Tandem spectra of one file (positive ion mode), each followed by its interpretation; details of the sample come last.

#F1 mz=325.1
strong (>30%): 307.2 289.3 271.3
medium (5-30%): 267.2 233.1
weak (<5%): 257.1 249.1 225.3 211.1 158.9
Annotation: Ion formula probably C15H21N2O4S+. The call may need more than this one scan. RT 12.5 min.

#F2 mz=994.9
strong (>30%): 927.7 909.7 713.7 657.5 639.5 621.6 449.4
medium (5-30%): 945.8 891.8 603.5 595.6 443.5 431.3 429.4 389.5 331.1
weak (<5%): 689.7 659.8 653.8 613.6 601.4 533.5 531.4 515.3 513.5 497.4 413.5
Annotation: Ion formula probably C64H116NO6+. A better scan would help confirm this. Confidence 0.74. RT 20.5 min.

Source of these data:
Organism: Celastrus orbiculatus
Instrument: Thermo LTQ
Study: 20200424 Celastrace orbiculatus CBNU
Tags: Dihydroagarofuran
